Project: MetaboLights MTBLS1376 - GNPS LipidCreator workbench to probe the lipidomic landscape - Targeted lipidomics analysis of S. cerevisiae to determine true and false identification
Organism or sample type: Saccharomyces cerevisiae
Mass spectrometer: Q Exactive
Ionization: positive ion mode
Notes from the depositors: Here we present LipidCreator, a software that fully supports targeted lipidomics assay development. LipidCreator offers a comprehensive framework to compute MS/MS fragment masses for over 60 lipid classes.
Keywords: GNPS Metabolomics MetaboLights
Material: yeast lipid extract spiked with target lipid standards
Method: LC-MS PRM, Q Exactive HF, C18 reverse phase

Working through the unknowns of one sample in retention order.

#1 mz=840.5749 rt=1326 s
{521.4562|9999 C33H61O4+; 546.7881|3073; 711.6608|2131; 569.4552|2090 C30H66O7P+; 595.4703|1171 C32H68O7P+; 201.1636|1136 C15H21+; 285.2216|919 C20H29O+; 644.7639|847; 311.2588|806 C19H35O3+; 285.2416|783; 493.4245|778 C31H57O4+; 515.0573|596; 388.3711|564; 770.7761|557; 60.0450|550; 64.9524|550; 300.9607|543; 134.9975|533; 725.3116|532; 140.0517|498}
Result: Tentative composition C46H83NO10P+.

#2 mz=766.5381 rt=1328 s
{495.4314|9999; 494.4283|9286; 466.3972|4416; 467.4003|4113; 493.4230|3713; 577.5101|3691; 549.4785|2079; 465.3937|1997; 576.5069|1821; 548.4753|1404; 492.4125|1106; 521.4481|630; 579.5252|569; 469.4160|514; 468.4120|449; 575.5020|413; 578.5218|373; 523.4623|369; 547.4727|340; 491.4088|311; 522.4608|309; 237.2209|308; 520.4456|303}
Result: Tentative composition C43H77NO8P+.

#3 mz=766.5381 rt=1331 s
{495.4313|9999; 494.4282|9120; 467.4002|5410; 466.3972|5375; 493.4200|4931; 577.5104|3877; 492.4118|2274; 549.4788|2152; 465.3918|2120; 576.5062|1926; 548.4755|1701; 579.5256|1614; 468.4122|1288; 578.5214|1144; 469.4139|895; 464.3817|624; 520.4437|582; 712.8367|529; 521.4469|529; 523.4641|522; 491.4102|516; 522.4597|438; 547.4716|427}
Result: Tentative composition C43H77NO8P+.

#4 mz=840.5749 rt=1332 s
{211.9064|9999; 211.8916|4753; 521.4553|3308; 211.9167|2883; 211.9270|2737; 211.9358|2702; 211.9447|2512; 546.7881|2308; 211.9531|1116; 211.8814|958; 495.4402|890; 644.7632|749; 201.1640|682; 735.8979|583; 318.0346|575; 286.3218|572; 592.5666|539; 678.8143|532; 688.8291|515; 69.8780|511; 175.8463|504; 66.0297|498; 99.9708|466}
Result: Tentative composition C46H83NO10P+. This scan alone may not settle the call. Some main peaks are unassigned, so the spectrum may be mixed.

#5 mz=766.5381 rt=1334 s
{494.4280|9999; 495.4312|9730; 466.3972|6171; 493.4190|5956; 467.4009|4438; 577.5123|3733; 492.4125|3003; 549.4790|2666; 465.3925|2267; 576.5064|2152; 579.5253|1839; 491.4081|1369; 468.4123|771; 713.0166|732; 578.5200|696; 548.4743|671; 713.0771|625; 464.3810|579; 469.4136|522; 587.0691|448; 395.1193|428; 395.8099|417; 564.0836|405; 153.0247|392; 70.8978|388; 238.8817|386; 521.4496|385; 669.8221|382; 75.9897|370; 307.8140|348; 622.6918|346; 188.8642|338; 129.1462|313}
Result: Tentative composition C43H77NO8P+.

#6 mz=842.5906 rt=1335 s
{571.4718|9999 C37H63O4+; 547.4719|5810 C35H63O4+; 261.2213|1005 C18H29O+; 237.2213|512 C16H29O+; 311.2578|495 C19H35O3+; 317.2474|395}
Result: Tentative composition C46H85NO10P+.

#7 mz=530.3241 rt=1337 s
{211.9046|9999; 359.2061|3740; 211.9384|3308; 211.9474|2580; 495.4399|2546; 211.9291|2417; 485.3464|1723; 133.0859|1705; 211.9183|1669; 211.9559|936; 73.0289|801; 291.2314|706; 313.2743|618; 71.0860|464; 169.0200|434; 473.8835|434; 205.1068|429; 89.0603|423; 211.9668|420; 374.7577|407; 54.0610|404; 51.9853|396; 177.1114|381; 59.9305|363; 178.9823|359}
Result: Low-mass fragments fit 133.0859 C6H13O3+, 73.0289 C3H5O2+. Possible markers: 133.0859 (polyethylene glycol unit).

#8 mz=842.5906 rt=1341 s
{571.4719|9999 C37H63O4+; 547.4719|7270 C35H63O4+; 311.2578|1219 C19H35O3+; 261.2213|1213 C18H29O+; 243.2108|654 C18H27+; 317.2469|434 C21H33O2+; 237.2215|421 C16H29O+; 163.1481|346}
Result: Tentative composition C46H85NO10P+.

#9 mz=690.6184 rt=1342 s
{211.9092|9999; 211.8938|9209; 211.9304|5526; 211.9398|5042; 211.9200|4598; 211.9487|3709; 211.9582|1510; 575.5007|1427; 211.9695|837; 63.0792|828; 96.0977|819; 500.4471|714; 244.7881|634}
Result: Reads as inorganic or metal-containing ion.

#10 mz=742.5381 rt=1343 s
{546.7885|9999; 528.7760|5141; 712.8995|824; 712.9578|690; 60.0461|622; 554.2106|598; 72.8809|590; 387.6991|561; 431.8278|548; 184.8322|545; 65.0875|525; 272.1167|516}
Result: Tentative composition C41H77NO8P+. This spectrum alone may not be enough to confirm it. Some main peaks are unassigned, so the spectrum may be mixed.

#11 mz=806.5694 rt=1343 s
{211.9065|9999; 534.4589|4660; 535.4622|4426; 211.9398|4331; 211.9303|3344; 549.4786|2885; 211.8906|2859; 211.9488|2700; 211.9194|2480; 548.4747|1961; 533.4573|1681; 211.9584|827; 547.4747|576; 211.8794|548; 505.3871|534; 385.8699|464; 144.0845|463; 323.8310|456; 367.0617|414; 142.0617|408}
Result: Tentative composition C46H81NO8P+. Some main peaks are unassigned, so the spectrum may be mixed.

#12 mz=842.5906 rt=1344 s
{571.4714|9999 C37H63O4+; 547.4714|7568 C35H63O4+; 521.4559|6718 C33H61O4+; 495.4406|3098 C31H59O4+; 569.4561|2090; 311.2580|2023 C19H35O3+; 597.4868|1588; 261.2207|1391 C18H29O+; 287.2373|1322 C20H31O+; 625.5189|1245; 237.2215|1055 C16H29O+; 203.1796|923 C15H23+; 269.2268|912 C20H29+; 243.2114|810 C18H27+; 285.2424|765 C17H33O3+; 163.1482|710 C12H19+; 549.4886|483 C35H65O4+; 95.0860|450 C7H11+; 121.1013|432 C9H13+; 109.1015|431 C8H13+; 201.1639|417 C15H21+; 81.0704|393; 571.5212|388; 313.2528|368; 119.0856|355; 71.0863|342; 189.1636|329; 215.1792|302; 712.8560|302; 135.1170|301; 145.1012|301}
Result: Tentative composition C46H85NO10P+.

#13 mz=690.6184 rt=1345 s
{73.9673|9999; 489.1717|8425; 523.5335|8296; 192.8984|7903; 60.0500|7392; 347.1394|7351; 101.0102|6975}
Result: Reads as inorganic or metal-containing ion. This scan alone may not settle the call.

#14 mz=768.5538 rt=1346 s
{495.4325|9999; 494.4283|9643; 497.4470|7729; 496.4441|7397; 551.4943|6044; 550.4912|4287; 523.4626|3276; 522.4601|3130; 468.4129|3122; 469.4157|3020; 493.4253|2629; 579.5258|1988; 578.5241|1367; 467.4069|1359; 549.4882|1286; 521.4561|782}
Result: A weak lead: PA 40:5, C43H75O8P, [M+NH4]+.

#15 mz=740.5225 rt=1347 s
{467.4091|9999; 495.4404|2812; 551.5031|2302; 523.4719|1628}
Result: Formula candidates: C41H75NO8P+ 0.88. The first would be C41H74NO8P as [M+H]+. If C41H75NO8P+: peaks explained: 551.5031 C35H67O4+, 523.4719 C33H63O4+, 495.4404 C31H59O4+, 467.4091 C29H55O4+.

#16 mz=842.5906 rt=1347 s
{521.4567|9999 C33H61O4+; 571.4718|5991 C37H63O4+; 495.4403|5126 C31H59O4+; 569.4574|3029 C37H61O4+; 547.4727|2832 C35H63O4+; 597.4876|1996; 203.1795|1774 C15H23+; 625.5186|1339; 712.5542|1249 C45H77O4P+•; 313.2526|1180 C22H33O+; 287.2366|1178 C20H31O+; 269.2266|1169 C20H29+; 311.2583|1084 C19H35O3+; 81.0704|583 C6H9+; 285.2423|517 C17H33O3+; 95.0860|517 C7H11+; 549.4860|469; 131.0856|430 C10H11+; 175.1481|418 C13H19+; 237.2221|381; 163.1487|366; 261.2210|347; 121.1013|335; 108.1018|328; 596.4471|327; 344.4273|319; 178.8303|313; 135.1168|312; 173.1328|310}
Result: Tentative composition C46H85NO10P+.
